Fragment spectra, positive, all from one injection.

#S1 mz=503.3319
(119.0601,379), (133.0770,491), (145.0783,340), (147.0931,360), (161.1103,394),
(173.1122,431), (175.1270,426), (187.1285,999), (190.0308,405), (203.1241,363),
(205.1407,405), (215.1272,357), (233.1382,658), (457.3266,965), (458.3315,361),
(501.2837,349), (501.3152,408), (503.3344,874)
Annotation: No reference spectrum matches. Formula: undetermined. Low-mass fragments fit 119.0601 C7H7N2+. Observed at 249 s.

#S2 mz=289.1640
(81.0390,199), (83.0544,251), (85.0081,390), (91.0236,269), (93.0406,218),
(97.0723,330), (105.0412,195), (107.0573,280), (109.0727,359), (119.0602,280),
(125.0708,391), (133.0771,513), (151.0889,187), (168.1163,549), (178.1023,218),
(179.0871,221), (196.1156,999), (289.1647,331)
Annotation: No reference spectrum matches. Formula: undetermined. Low-mass fragments fit 125.0708 C6H9N2O+, 119.0602 C7H7N2+. Observed at 174 s.

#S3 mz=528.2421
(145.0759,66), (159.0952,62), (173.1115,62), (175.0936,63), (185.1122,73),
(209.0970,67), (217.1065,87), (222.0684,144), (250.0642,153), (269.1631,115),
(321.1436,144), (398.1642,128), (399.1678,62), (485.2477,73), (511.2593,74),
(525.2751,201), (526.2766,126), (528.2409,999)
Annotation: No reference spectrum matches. Formula: undetermined. Low-mass fragments fit 145.0759 C9H9N2+. Observed at 202 s.

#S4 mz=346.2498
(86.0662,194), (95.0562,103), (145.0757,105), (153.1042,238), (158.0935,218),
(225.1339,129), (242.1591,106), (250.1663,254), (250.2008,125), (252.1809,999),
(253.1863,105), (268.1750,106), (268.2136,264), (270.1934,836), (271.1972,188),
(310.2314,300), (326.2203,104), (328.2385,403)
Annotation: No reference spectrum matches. Formula: undetermined. Neutral losses: H2O to 328.2385. Low-mass fragments fit 145.0757 C9H9N2+. Observed at 174 s.

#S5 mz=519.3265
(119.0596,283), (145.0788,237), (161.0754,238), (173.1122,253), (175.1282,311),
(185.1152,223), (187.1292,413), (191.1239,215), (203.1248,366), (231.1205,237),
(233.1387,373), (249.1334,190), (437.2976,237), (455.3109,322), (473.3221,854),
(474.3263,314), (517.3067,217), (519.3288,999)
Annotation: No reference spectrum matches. Formula: undetermined. Observed at 228 s.

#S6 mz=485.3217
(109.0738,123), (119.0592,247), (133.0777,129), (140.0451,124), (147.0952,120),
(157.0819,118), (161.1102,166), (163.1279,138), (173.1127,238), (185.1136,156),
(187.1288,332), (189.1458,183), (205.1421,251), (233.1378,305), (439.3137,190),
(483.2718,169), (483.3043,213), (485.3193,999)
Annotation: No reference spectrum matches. Formula: undetermined. Low-mass fragments fit 140.0451 C5H6N3O2+. Observed at 258 s.

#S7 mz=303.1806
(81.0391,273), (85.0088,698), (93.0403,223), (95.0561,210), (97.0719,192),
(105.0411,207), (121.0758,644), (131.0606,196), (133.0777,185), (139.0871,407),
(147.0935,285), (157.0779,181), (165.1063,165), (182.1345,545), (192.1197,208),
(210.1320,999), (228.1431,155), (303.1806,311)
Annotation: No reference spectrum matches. Formula: undetermined. Low-mass fragments fit 139.0871 C7H11N2O+, 131.0606 C8H7N2+, 121.0758 C7H9N2+. Observed at 187 s.

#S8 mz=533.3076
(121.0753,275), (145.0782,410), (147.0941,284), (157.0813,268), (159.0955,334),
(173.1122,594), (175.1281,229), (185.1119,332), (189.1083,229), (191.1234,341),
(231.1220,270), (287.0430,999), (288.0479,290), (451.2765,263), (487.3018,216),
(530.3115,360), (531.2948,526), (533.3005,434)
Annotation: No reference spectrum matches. Formula: undetermined. Neutral losses: CH2O2 to 487.3018. Observed at 219 s.

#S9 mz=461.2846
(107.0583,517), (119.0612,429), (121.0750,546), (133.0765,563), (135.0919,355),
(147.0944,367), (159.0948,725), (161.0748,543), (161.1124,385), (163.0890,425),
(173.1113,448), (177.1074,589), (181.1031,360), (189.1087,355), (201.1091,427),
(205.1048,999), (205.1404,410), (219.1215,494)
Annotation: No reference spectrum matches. Formula: undetermined. Low-mass fragments fit 135.0919 C8H11N2+, 133.0765 C8H9N2+. Observed at 212 s.

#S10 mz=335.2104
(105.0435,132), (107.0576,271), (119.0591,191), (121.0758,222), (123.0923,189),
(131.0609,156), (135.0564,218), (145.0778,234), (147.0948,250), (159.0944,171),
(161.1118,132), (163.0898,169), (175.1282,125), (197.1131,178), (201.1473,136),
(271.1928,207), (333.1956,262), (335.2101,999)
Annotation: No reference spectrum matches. Formula: undetermined. Neutral losses: CH2O2 + H2O to 271.1928. Low-mass fragments fit 121.0758 C7H9N2+. Observed at 262 s.

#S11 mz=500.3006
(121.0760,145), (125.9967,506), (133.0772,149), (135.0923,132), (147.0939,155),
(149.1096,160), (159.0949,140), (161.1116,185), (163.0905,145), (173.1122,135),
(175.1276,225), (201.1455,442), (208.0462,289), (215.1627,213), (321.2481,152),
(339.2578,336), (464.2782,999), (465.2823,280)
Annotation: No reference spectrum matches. Formula: undetermined. Neutral losses: 2 H2O to 464.2782. Low-mass fragments fit 121.0760 C7H9N2+. Observed at 233 s.

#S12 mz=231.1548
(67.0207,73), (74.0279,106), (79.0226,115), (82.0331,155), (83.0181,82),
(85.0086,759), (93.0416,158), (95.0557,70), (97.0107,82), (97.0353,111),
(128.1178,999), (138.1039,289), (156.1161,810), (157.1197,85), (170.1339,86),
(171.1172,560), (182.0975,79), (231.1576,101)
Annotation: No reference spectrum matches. Formula: undetermined. Low-mass fragments fit 128.1178 C6H14N3+. Observed at 200 s.

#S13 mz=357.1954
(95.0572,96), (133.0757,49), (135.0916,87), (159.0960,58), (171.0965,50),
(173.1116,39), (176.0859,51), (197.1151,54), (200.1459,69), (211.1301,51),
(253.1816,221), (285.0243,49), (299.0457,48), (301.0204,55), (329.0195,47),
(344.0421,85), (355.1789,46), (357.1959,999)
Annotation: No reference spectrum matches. Formula: undetermined. Low-mass fragments fit 135.0916 C8H11N2+, 133.0757 C8H9N2+. Observed at 260 s.

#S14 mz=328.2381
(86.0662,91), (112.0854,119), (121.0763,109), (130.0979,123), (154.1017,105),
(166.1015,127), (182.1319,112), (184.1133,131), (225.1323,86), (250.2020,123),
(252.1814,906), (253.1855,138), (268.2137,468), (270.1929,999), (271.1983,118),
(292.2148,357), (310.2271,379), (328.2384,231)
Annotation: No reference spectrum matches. Formula: undetermined. Neutral losses: H2O to 310.2271. Low-mass fragments fit 130.0979 C5H12N3O+, 121.0763 C7H9N2+. Observed at 194 s.

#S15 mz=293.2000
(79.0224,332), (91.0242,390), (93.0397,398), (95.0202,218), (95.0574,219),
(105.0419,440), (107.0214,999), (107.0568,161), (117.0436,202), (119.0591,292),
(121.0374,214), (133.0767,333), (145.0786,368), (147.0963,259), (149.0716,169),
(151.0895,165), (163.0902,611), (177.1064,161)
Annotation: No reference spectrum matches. Formula: undetermined. Observed at 264 s.

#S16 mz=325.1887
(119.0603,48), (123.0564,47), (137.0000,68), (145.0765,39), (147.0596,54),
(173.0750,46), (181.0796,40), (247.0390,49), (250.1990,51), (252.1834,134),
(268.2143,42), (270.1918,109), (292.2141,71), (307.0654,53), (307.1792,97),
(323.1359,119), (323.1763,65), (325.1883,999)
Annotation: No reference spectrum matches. Formula: undetermined. Low-mass fragments fit 145.0765 C9H9N2+, 119.0603 C7H7N2+. Observed at 182 s.

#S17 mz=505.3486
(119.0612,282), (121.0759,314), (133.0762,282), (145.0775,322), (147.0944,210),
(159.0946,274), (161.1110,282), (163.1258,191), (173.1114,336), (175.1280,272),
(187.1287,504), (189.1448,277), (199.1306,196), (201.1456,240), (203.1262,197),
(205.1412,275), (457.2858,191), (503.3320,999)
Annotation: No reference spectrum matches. Formula: undetermined. Low-mass fragments fit 133.0762 C8H9N2+, 121.0759 C7H9N2+. Observed at 254 s.

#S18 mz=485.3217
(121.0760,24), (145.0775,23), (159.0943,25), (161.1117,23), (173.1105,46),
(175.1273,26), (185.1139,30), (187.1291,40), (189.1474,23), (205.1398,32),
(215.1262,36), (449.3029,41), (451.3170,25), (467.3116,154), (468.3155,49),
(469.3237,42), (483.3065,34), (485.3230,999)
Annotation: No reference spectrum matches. Formula: undetermined. Low-mass fragments fit 121.0760 C7H9N2+. Observed at 280 s.

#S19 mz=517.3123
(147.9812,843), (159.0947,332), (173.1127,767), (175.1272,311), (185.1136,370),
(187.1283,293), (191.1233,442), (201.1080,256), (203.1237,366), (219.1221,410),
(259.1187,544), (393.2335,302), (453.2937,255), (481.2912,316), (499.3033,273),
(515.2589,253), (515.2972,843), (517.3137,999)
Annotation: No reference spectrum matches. Formula: undetermined. Neutral losses: 2 H2O to 481.2912. Observed at 225 s.

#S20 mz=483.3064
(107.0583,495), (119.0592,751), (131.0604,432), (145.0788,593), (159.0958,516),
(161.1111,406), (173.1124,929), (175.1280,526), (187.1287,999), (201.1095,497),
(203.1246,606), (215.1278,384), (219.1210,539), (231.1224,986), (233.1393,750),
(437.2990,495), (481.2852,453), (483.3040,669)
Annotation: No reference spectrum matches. Formula: undetermined. Neutral losses: CH2O2 to 437.2990. Low-mass fragments fit 131.0604 C8H7N2+. Observed at 240 s.

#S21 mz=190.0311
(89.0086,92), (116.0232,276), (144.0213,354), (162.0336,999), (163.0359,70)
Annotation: Probably not a sample metabolite as such: calcium adduct ion, CaC6H13NOCl+. Estimated probability 0.62. Observed at 89 s.

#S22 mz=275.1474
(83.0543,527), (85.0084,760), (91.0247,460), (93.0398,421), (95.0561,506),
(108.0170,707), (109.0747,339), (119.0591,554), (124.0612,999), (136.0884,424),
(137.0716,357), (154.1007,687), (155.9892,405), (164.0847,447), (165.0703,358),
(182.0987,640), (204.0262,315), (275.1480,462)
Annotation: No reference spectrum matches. Formula: undetermined. Observed at 158 s.

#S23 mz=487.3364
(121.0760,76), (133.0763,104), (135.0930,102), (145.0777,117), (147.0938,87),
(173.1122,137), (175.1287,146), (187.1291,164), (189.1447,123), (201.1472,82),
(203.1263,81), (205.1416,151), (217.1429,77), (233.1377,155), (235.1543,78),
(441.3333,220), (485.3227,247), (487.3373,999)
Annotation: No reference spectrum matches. Formula: undetermined. Low-mass fragments fit 133.0763 C8H9N2+, 121.0760 C7H9N2+. Observed at 263 s.

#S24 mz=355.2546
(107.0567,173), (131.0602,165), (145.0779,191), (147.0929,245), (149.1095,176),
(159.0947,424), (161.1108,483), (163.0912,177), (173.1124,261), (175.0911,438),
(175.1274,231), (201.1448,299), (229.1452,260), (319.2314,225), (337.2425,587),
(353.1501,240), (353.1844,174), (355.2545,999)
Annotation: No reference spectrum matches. Formula: undetermined. Neutral losses: H2O to 337.2425. Low-mass fragments fit 131.0602 C8H7N2+. Observed at 253 s.

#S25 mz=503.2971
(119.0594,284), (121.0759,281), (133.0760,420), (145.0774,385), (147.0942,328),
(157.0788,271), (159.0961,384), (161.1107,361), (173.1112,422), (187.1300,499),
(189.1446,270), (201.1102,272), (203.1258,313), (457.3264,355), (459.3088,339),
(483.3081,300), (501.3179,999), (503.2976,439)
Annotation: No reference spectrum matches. Formula: undetermined. Low-mass fragments fit 133.0760 C8H9N2+, 121.0759 C7H9N2+. Observed at 229 s.

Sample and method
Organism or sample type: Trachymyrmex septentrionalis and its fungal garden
Mass spectrometer: impact HD
Study design: Extracts of Trachymyrmex septentrionalis fungus gardens were collected on sampling trips in New Jersey (2017) and North Carolina (2019) and profiled by LC-MS/MS. The design is observational, comparing sampling region and garden chamber, with blanks, QC and standards included.
Latitude and longitude as deposited: 39.71 N, 74.56 W
Material: fungus garden
Extract: dichloromethane:methanol 2:1
Title: Trachymyrmex septentrionalis fungus gardens - NJ2017-NC2019
